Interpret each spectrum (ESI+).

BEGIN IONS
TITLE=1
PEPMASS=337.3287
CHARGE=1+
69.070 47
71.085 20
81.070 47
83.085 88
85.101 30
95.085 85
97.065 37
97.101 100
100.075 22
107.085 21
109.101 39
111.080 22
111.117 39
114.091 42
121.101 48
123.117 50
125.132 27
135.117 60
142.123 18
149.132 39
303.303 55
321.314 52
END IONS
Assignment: Tentatively the lipid FA 22:2 amide (C22H41NO, [M+H]+). The selected precursor is its M+1 isotope peak. (p = 0.71). Observed at 21.6 min.

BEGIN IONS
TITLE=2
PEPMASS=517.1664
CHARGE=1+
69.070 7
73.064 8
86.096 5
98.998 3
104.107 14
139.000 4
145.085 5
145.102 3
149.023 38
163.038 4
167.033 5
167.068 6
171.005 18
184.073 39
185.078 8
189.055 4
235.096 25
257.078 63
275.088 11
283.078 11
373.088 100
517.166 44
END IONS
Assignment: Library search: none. Formula: undetermined. By mass alone: 145.085 C7H13O3+, 104.107 C5H14NO+, 86.096 C5H12N+, 73.064 C4H9O+, 69.070 C5H9+. Observed at 16.4 min.

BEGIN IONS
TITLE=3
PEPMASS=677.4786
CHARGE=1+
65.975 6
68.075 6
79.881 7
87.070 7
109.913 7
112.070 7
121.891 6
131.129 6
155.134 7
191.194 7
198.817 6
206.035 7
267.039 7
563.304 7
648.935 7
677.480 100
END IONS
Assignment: Tentative composition C34H70NaO11+. Another ion of the same compound would help confirm this. Observed at 20.7 min.

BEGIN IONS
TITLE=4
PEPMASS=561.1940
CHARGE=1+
69.070 12 C5H9+
117.054 5 C5H9O3+
149.023 74 C8H5O3+
157.047 8
163.039 37 C9H7O3+
191.073 4
193.049 26 C10H9O4+
199.076 5
217.084 17
220.190 4
221.044 100 C11H9O5+
255.047 27
265.071 33 C13H13O6+
279.122 36 C15H19O5+
307.117 38 C16H19O6+
341.065 16 C18H13O7+
347.111 4
355.083 6
385.087 4
415.143 4
445.107 6
550.996 4
END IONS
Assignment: Likely formula C28H32O12 ([M+H]+, ion C28H33O12+). Likely class: Carboxylic acids and derivatives. (p = 0.87). Observed at 17.2 min.

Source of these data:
Source given for the study: environmental samples
Instrument: Q Exactive
Preparation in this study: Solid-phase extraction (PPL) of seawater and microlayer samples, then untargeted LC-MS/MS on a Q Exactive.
Material: dissolved organic matter
Extract: solid-phase extraction (PPL)
Setting: seaspray mesocosm
Data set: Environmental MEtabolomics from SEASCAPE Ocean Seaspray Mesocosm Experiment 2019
